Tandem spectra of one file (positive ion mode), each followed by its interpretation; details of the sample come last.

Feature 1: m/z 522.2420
345.1953	217 C15H29N4O3S+ (loss of C6H11NO3S)
260.1056	982
245.0751	183
215.1389	241 C10H19N2O3+
203.0850	999
201.1242	301
189.0665	179
175.0893	874 C7H15N2OS+
171.1124	164 C8H15N2O2+
159.0898	192
150.0568	243
143.1172	543 C7H15N2O+
136.0756	267 C8H10NO+
129.1004	316
127.0856	686 C6H11N2O+
120.0811	762 C8H10N+
102.0539	204 C4H8NO2+
86.0963	257 C5H12N+
Call: Ion formula probably C21H40N5O6S2+. Observed at 3.7 min.

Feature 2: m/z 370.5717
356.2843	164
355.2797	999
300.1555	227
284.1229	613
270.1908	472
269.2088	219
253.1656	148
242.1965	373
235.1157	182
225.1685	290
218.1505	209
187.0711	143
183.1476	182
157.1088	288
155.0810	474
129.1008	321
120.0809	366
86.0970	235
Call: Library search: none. No formula scored well. Fragments with one fitting formula: 155.0810 C7H11N2O2+, 120.0809 C8H10N+. Possible markers: 120.0809 (phenylalanine immonium). Observed at 3.7 min.

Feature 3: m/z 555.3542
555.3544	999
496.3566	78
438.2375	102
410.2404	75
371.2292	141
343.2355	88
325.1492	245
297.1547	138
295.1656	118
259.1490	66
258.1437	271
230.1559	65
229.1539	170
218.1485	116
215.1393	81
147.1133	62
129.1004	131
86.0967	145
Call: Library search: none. No formula scored well. Fragments with one fitting formula: 86.0967 C5H12N+. Possible markers: 86.0967 (leucine or isoleucine immonium). Observed at 3.7 min.

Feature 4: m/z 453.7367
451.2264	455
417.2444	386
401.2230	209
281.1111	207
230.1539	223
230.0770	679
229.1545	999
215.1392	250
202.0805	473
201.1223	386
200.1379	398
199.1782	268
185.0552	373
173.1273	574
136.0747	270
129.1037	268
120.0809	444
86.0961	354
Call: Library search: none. No formula scored well. Fragments with one fitting formula: 120.0809 C8H10N+, 86.0961 C5H12N+. Possible markers: 120.0809 (phenylalanine immonium), 86.0961 (leucine or isoleucine immonium). Observed at 3.7 min.

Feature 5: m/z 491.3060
468.3739	175
383.2722	269
284.1237	302 C14H20O6+•
265.1531	196 C14H21N2O3+
263.1415	607 C19H19O+
249.1220	198 C13H17N2O3+
243.1324	595 C11H19N2O4+
229.1538	369 C11H21N2O3+
229.1187	517
215.1399	229
203.1392	256 C9H19N2O3+
202.1250	240
201.1222	999 C9H17N2O3+
197.1249	313 C5H17N4O4+
136.0758	306 C8H10NO+
129.1013	292 C6H13N2O+
120.0803	372 C8H10N+
86.0958	278 C5H12N+
Call: Ion formula probably C22H43N4O8+. This ion alone may not settle the call. Observed at 3.7 min.

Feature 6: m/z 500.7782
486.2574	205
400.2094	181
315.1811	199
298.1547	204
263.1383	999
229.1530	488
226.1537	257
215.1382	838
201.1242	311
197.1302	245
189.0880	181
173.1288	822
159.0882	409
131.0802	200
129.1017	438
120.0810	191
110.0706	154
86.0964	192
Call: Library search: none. No formula scored well. Fragments with one fitting formula: 129.1017 C6H13N2O+, 110.0706 C5H8N3+, 86.0964 C5H12N+. Possible markers: 110.0706 (histidine immonium), 86.0964 (leucine or isoleucine immonium). Observed at 3.7 min.

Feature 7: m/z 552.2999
496.3602	243
325.1493	200 C14H21N4O5+
297.1531	572 C12H25O8+
295.1649	300 C15H23N2O4+
258.1429	999
230.1472	184
229.1526	251
229.1188	183
215.1362	174
201.1222	689 C9H17N2O3+
199.1788	227
155.0806	420 C7H11N2O2+
145.0592	189
136.0759	288 C8H10NO+
129.1012	442 C6H13N2O+
120.0806	349 C8H10N+
110.0708	205 C5H8N3+
86.0973	584
Call: Ion formula probably C26H42N5O8+. Observed at 3.7 min.

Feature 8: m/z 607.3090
389.2211	308 C25H29N2O2+
361.2231	857 C19H29N4O3+
334.1376	364 C14H18N6O4+•
330.1403	324 C12H20N5O6+
329.1451	304 C13H21N4O6+
277.1172	398 C14H17N2O4+
263.1357	543
259.1023	267
242.1496	921 C11H20N3O3+
229.1555	245
219.0968	318 C8H15N2O5+
205.0965	633 C11H13N2O2+
201.0874	943
185.1290	734
185.0904	264 C6H11N5O2+•
177.1023	765 C10H13N2O+
157.1332	583 C8H17N2O+
120.0802	999 C8H10N+
Call: C28H43N6O9+; most likely C28H42N6O9 as [M+H]+. No structure assigned. Observed at 3.7 min.
Candidates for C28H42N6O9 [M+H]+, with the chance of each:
  0.11 CC(C)CC(NC(=O)C(C)N)C(=O)NCC(=O)NC(Cc1ccccc1)C(=O)NC(CCC(=O)O)C(=O)NC(C)C(=O)O (in silico)
  0.89 none of these

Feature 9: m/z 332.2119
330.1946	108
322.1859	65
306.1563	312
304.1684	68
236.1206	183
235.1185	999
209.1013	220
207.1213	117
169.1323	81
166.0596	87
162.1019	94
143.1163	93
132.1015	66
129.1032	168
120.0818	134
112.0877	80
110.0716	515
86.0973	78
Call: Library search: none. No formula scored well. Fragments with one fitting formula: 162.1019 C9H12N3+, 132.1015 C6H14NO2+. Observed at 3.7 min.

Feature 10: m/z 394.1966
386.2522	94
279.1685	77
236.1097	77
235.1068	527 C12H15N2O3+ (loss of C7H13NO3)
217.0966	108 C12H13N2O2+ (loss of C7H15NO4)
202.1263	90
201.1228	999 C9H17N2O3+ (loss of C10H11NO3)
200.1386	74 C9H18N3O2+ (loss of C10H10O4)
185.1635	75 C10H21N2O+
175.0856	153 C10H11N2O+
167.0826	89
166.0851	144 C9H12NO2+
156.1009	118 C8H14NO2+
136.0753	73 C8H10NO+
129.1018	153 C6H13N2O+
120.0807	707 C8H10N+
113.0712	96 C5H9N2O+
110.0720	122
Call: C19H28N3O6+; most likely C19H27N3O6 as [M+H]+. No structure assigned. Observed at 3.7 min.
Candidates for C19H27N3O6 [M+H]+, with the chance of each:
  0.15 Asp-Phe-Leu, CC(C)CC(NC(=O)C(Cc1ccccc1)NC(=O)C(N)CC(=O)O)C(=O)O
  0.11 Leu-Asp-Phe, CC(C)CC(N)C(=O)NC(CC(=O)O)C(=O)NC(Cc1ccccc1)C(=O)O
  0.08 Asp-Leu-Phe, CC(C)CC(NC(=O)C(N)CC(=O)O)C(=O)NC(Cc1ccccc1)C(=O)O
  0.06 Asp-Ile-Phe, CCC(C)C(NC(=O)C(N)CC(=O)O)C(=O)NC(Cc1ccccc1)C(=O)O
  0.60 none of these

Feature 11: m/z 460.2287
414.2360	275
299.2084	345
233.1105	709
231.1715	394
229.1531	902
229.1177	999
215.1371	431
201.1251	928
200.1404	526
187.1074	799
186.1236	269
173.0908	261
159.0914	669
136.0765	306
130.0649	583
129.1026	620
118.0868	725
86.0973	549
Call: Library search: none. No formula scored well. Fragments with one fitting formula: 159.0914 C10H11N2+, 130.0649 C9H8N+. Possible markers: 159.0914 (tryptophan immonium), 130.0649 (indole methylene). Observed at 3.7 min.

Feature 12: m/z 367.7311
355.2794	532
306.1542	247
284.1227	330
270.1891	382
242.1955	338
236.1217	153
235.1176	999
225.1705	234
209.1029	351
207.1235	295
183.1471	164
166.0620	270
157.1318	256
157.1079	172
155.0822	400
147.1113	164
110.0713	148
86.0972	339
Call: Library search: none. No formula scored well. Fragments with one fitting formula: 157.1079 C6H13N4O+, 110.0713 C5H8N3+. Observed at 3.7 min.

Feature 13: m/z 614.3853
385.2321	179 C19H33N2O6+
384.2199	746 C12H30N7O7+
313.1834	999
299.1746	251 C18H23N2O2+
243.1292	297 C6H19N4O6+
242.1492	439 C11H20N3O3+
229.1538	205 C11H21N2O3+
215.1367	586
200.1010	355 C6H12N6O2+•
197.1256	255 C8H15N5O+•
185.1275	462 C9H17N2O2+
172.1111	222 C12H14N+
159.0907	183 C10H11N2+
157.1337	455 C8H17N2O+
155.0807	206 C7H11N2O2+
136.0770	210
110.0713	178 C5H8N3+
101.0716	176 C4H9N2O+
Call: [M+H]+ of C28H51N7O8; a weak lead is CCC(C)C(NC(=O)C(NC(=O)C(C)NC(=O)C(C)N)C(C)C)C(=O)NC(CCC(N)=O)C(=O)NC(CC(C)C)C(=O)O or something close to it. Observed at 3.7 min.

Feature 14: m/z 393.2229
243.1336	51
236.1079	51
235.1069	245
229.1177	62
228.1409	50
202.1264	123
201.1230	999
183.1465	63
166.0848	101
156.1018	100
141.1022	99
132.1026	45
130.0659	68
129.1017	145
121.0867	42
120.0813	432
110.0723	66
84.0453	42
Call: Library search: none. No formula scored well. Fragments with one fitting formula: 156.1018 C8H14NO2+, 141.1022 C7H13N2O+, 129.1017 C6H13N2O+. Observed at 3.7 min.

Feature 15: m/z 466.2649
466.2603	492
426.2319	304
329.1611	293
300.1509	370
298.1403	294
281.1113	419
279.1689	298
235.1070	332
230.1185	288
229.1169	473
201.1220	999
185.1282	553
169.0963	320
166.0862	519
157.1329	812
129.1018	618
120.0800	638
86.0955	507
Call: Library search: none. No formula scored well. Fragments with one fitting formula: 169.0963 C8H13N2O2+, 166.0862 C9H12NO2+, 157.1329 C8H17N2O+, 129.1018 C6H13N2O+, 120.0800 C8H10N+. Possible markers: 120.0800 (phenylalanine immonium). Observed at 3.8 min.

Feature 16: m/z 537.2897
345.1682	233 C20H25O5+ (loss of C6H16N4O3)
304.0947	204
295.1635	999 C15H23N2O4+
293.1113	283
276.1326	272 C14H18N3O3+
263.1393	205
243.1332	808 C11H19N2O4+
235.1203	268 C13H17NO3+•
233.1118	427 C9H17N2O5+
229.1521	176
215.1379	662 C10H19N2O3+
205.0960	209 C11H13N2O2+
201.1232	251 C9H17N2O3+
188.0690	777 C9H8N4O+•
136.0761	828 C8H10NO+
132.1020	279 C6H14NO2+
129.1025	211 C6H13N2O+
120.0811	626 C8H10N+
Call: C26H41N4O8+; most likely C26H40N4O8 as [M+H]+. No structure assigned. Class: Polypeptides. Observed at 3.8 min.

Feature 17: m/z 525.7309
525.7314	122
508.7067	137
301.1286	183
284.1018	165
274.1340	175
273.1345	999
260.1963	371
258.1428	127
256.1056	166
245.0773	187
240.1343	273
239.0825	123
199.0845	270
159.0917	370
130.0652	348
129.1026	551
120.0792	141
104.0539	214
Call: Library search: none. No formula scored well. Fragments with one fitting formula: 159.0917 C10H11N2+, 130.0652 C9H8N+. Possible markers: 159.0917 (tryptophan immonium), 130.0652 (indole methylene). Observed at 3.8 min.

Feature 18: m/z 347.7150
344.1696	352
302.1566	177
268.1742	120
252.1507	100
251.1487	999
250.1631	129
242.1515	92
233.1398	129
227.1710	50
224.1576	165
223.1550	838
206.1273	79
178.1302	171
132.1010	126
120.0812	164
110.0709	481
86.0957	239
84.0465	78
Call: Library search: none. No formula scored well. Fragments with one fitting formula: 110.0709 C5H8N3+, 86.0957 C5H12N+. Possible markers: 110.0709 (histidine immonium), 86.0957 (leucine or isoleucine immonium). Observed at 3.8 min.

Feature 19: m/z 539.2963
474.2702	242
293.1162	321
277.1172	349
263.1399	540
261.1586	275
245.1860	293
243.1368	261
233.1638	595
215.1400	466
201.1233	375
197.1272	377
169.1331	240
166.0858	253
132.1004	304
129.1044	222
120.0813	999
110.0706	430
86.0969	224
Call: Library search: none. No formula scored well. Fragments with one fitting formula: 169.1331 C9H17N2O+, 166.0858 C9H12NO2+, 110.0706 C5H8N3+. Possible markers: 110.0706 (histidine immonium). Observed at 3.8 min.

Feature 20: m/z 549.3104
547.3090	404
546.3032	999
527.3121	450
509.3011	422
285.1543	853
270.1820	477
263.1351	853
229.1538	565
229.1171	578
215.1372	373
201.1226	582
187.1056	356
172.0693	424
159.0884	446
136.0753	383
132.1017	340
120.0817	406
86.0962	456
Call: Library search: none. No formula scored well. Fragments with one fitting formula: 136.0753 C8H10NO+, 132.1017 C6H14NO2+, 86.0962 C5H12N+. Possible markers: 136.0753 (tyrosine immonium), 86.0962 (leucine or isoleucine immonium). Observed at 3.8 min.

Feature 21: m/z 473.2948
245.1815	165
243.1312	328
231.1662	178
231.1118	161 C13H15N2O2+
229.1542	272 C11H21N2O3+
229.1185	365 C10H17N2O4+
228.1351	130
216.1403	112
215.1376	999 C10H19N2O3+
213.1589	179 C11H21N2O2+
201.1222	280 C9H17N2O3+
200.1367	200
199.1800	119 C11H23N2O+
197.1272	141 C10H17N2O2+
185.1639	135 C10H21N2O+
136.0771	126
120.0805	222 C8H10N+
86.0960	162 C5H12N+
Call: Ion formula probably C22H41N4O7+. This scan alone may not settle the call. Observed at 3.9 min.

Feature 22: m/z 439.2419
390.1748	138
373.1458	169
260.1946	141
243.1105	181
231.1685	128
229.1178	120 C10H17N2O4+
215.1380	384 C10H19N2O3+
202.1251	129
201.1229	999 C9H17N2O3+
197.1254	129
156.1015	126 C8H14NO2+
147.1103	119
136.0733	145
130.0836	141
129.1030	180
121.0836	152
120.0811	439 C8H10N+
86.0970	233 C5H12N+
Call: Ion formula probably C22H35N2O7+. This scan alone may not settle the call. Observed at 3.9 min.

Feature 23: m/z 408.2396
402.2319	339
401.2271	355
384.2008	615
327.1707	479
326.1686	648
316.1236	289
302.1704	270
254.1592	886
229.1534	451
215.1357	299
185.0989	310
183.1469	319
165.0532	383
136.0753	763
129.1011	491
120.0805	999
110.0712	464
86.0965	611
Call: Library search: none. No formula scored well. Fragments with one fitting formula: 136.0753 C8H10NO+, 120.0805 C8H10N+, 110.0712 C5H8N3+, 86.0965 C5H12N+. Possible markers: 136.0753 (tyrosine immonium), 120.0805 (phenylalanine immonium), 110.0712 (histidine immonium). Observed at 3.9 min.

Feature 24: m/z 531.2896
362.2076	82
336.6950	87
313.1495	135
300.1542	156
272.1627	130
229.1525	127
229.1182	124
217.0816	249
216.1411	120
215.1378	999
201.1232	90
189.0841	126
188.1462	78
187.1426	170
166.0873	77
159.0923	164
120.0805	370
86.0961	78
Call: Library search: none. No formula scored well. Fragments with one fitting formula: 120.0805 C8H10N+, 86.0961 C5H12N+. Possible markers: 120.0805 (phenylalanine immonium). Observed at 3.9 min.

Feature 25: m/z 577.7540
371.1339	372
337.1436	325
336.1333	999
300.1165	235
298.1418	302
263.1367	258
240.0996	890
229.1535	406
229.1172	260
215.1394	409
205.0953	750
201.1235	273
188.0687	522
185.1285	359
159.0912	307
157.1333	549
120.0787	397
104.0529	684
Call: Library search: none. No formula scored well. Fragments with one fitting formula: 159.0912 C10H11N2+, 157.1333 C8H17N2O+. Possible markers: 159.0912 (tryptophan immonium). Observed at 3.9 min.

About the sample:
Source: Homo sapiens
Mass spectrometer: maXis
Preparation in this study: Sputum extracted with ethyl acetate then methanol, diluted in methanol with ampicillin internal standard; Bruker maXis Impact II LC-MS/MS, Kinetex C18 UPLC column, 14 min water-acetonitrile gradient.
Sample: clinical group: cystic fibrosis; extract: ethyl acetate and methanol; method: Bruker maXis Impact II, C18 reversed-phase LC-MS/MS; material: sputum
Study: Longitudinal CF Sputum Samples
